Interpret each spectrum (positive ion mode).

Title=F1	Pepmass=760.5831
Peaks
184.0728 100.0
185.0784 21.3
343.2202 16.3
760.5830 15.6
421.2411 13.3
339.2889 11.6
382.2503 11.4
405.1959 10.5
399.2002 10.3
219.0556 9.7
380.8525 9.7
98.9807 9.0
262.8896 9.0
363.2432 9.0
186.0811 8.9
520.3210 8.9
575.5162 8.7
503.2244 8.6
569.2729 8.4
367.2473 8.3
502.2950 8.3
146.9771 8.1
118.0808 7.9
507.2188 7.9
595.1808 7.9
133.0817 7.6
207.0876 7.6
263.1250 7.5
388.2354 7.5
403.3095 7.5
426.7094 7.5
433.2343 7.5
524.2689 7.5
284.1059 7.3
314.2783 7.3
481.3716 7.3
Probably PC 34:1, C42H82NO8P, as [M+H]+. Elutes at 406 s.
Annotated peaks: 184.0728 C5H15NO4P+; 339.2889 C21H39O3+; 367.2473 C21H35O5+; 433.2343 C21H38O7P+; 760.5830 C42H83NO8P+ (precursor)

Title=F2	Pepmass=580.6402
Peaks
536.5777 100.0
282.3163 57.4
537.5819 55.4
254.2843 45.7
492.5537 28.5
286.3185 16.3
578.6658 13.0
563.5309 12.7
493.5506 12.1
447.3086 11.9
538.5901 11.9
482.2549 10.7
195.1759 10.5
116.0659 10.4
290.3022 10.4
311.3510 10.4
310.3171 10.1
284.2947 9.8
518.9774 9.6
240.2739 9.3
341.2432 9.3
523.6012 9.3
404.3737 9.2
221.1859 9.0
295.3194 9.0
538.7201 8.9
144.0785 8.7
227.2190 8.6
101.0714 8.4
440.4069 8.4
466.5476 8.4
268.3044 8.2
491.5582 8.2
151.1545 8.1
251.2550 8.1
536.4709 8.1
Tentative composition C39H82NO+. Elutes at 757 s.
Annotated peaks: 254.2843 C17H36N+; 282.3163 C19H40N+; 284.2947 C18H38NO+; 536.5777 C36H74NO+; 538.5901 C36H76NO+

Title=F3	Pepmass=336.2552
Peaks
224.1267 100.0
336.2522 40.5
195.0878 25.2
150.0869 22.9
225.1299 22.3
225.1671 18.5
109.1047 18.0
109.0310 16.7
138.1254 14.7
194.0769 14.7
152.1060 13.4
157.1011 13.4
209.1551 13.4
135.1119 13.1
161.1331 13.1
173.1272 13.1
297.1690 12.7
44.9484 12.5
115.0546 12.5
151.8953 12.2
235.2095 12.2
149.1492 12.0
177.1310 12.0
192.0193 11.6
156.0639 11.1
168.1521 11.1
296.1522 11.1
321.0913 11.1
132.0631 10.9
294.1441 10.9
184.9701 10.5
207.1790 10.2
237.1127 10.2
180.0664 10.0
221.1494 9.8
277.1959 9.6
Tentative composition C20H34NO3+. Some main peaks are unassigned, so the spectrum may be mixed. Elutes at 486 s.

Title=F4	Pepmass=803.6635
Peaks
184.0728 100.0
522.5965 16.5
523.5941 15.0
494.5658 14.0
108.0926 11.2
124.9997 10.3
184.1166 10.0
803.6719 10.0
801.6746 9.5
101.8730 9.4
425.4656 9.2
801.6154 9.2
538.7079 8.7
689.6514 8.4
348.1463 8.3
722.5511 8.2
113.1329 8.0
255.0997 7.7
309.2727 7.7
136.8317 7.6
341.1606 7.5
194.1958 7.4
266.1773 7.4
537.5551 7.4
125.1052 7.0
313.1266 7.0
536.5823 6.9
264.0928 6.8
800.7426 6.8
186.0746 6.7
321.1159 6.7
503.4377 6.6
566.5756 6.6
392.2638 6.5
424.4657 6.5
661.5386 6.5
Tentative composition C45H92N2O7P+. Elutes at 752 s.
Annotated peaks: 113.1329 C8H17+; 124.9997 C2H6O4P+; 184.0728 C5H15NO4P+; 494.5658 C34H72N+; 522.5965 C36H76N+; 523.5941 C35H75N2+; 689.6514 C44H85N2O3+; 803.6719 C45H92N2O7P+ (precursor)

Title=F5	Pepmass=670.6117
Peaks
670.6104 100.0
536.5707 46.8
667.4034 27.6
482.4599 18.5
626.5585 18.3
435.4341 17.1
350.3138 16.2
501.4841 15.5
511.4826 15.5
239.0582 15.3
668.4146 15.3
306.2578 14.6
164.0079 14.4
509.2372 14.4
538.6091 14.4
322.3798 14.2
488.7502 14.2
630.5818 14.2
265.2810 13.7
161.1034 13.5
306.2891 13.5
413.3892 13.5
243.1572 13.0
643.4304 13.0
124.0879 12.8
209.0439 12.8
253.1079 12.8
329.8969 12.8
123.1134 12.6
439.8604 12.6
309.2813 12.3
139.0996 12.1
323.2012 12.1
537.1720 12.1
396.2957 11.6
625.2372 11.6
Ion formula C42H81NNaO3+; adduct and structure open. Another ion of the same compound would help confirm this. Elutes at 766 s.

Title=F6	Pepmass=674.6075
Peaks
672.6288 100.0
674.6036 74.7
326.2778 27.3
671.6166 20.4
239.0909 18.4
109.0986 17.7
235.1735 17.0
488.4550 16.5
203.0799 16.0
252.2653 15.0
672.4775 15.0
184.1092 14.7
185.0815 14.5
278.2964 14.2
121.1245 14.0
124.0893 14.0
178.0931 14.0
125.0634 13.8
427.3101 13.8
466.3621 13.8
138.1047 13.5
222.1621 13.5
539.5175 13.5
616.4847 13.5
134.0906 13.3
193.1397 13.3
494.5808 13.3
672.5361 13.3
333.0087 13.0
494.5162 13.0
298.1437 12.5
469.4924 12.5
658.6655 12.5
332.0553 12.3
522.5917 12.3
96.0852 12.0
Tentative composition C41H81NNaO4+. Another ion of the same compound would help confirm this. Some main peaks are unassigned, so the spectrum may be mixed. Elutes at 746 s.

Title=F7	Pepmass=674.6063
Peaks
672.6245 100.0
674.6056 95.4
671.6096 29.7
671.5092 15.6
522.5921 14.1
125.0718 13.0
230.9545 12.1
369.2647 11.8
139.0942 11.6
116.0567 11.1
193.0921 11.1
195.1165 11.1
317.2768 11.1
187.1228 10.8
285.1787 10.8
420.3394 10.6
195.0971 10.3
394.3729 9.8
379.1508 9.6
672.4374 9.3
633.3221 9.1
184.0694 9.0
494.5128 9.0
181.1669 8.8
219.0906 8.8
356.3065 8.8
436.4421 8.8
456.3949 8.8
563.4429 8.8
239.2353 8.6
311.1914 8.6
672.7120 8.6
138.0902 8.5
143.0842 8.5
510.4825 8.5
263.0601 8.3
Tentative composition C41H81NNaO4+. Another ion of the same compound would help confirm this. Some main peaks are unassigned, so the spectrum may be mixed. Elutes at 751 s.

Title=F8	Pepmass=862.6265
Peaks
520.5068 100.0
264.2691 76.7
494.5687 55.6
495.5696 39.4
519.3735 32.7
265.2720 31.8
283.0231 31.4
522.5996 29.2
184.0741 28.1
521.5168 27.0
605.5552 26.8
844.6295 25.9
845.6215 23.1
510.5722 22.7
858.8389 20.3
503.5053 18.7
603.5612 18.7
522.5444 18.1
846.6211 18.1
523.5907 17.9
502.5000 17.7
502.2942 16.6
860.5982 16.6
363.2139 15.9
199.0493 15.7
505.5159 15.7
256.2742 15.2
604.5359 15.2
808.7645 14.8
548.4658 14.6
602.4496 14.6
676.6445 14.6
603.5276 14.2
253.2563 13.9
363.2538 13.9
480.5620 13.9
Probably Hex2Cer 34:1;O2, C46H87NO13, as [M+H]+. Elutes at 636 s.

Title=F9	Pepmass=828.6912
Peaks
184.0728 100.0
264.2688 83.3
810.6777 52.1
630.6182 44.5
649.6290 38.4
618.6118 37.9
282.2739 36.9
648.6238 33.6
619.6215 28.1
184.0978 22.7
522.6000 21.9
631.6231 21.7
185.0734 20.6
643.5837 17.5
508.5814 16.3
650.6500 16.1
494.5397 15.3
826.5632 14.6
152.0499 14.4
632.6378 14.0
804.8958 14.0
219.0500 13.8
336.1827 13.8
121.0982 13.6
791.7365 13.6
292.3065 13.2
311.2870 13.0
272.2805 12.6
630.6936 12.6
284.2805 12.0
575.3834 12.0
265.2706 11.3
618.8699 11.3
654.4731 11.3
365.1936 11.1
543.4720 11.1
Precursor loses H2O to 810.6777, C6H12O6 to 648.6238. No confident formula. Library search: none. Elutes at 754 s.

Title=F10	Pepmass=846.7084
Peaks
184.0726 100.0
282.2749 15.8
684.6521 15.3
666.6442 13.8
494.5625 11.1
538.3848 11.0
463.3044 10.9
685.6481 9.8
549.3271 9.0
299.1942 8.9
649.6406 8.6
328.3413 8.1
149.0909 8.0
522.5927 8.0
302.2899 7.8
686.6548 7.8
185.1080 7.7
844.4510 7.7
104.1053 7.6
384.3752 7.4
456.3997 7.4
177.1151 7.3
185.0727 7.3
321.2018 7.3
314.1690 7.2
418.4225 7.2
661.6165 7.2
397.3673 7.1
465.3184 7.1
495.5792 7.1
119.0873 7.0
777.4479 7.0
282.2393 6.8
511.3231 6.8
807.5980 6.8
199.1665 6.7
Tentative composition C48H98N2O7P+. The selected precursor is its M+1 isotope peak. Elutes at 534 s.

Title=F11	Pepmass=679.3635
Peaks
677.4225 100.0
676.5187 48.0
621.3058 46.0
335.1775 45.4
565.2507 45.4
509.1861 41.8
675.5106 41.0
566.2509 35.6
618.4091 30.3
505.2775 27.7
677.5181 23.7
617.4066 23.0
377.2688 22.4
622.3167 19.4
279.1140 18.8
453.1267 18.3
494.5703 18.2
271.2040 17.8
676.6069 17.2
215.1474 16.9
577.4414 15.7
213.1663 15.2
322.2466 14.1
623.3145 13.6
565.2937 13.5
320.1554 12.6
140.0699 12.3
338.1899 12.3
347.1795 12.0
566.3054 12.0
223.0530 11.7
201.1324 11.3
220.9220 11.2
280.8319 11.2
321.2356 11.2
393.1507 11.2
Tentative composition C35H57N2O7P2+. Another ion of the same compound would help confirm this. Elutes at 584 s.

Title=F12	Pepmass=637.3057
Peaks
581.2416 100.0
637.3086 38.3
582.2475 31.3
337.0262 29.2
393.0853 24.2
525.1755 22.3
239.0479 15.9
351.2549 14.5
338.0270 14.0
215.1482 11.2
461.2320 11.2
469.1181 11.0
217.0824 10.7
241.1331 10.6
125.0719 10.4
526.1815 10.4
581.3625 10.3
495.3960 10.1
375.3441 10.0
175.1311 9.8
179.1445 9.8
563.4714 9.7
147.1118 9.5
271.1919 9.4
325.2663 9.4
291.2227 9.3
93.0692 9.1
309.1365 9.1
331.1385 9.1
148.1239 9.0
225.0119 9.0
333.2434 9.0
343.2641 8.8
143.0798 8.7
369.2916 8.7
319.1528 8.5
Precursor loses C4H8 to 581.2416. Small ions: 147.1118 C6H15N2O2+, 125.0719 C6H9N2O+, 93.0692 C7H9+. No confident formula. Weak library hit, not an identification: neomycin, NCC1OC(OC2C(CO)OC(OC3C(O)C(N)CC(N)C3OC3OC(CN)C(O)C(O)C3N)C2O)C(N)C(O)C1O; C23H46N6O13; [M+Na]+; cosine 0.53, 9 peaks. Elutes at 509 s.

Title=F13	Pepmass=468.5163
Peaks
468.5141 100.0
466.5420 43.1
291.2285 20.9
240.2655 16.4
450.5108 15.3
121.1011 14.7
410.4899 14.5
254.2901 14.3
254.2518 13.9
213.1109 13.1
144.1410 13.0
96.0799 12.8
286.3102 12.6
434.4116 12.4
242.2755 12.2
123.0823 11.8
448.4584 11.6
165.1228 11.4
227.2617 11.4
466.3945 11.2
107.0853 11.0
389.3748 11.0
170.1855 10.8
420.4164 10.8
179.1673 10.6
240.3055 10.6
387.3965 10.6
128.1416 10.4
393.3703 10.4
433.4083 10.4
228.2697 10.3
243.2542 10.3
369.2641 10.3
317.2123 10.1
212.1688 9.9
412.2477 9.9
Small ions: 165.1228 C6H17N2O3+, 121.1011 C9H13+, 107.0853 C8H11+, 96.0799 C6H10N+. No confident formula. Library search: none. Elutes at 659 s.

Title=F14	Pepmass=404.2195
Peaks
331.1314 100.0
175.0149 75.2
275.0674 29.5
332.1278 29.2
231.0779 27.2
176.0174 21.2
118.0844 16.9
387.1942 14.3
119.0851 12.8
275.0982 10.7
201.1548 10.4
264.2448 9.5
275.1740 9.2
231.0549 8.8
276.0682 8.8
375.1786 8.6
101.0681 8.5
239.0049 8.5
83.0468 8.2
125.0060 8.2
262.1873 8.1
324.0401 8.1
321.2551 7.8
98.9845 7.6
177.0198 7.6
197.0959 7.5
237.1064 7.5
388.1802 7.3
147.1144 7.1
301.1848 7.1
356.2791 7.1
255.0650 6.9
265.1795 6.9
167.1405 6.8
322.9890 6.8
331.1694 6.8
Tentative composition C21H30N3O5+. A better scan would help confirm this. Elutes at 364 s.

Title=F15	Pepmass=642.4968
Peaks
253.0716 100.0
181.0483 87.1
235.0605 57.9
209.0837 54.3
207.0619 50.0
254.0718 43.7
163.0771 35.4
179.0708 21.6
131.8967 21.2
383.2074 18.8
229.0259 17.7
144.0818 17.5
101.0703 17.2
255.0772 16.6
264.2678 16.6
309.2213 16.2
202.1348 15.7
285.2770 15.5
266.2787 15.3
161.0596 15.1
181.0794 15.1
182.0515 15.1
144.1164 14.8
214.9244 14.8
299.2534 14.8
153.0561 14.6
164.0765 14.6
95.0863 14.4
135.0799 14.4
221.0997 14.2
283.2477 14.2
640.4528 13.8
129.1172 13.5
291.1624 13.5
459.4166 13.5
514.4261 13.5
Small ions: 101.0703 C4H9N2O+, 95.0863 C7H11+. No confident formula. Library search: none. Elutes at 641 s.

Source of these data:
Source given for the study: Pseudomonas aeruginosa group
Instrument: maXis
Sample metadata: setting: pH 5; material: sputum culture in artificial CF medium
Dataset: WinCF pH Experiments
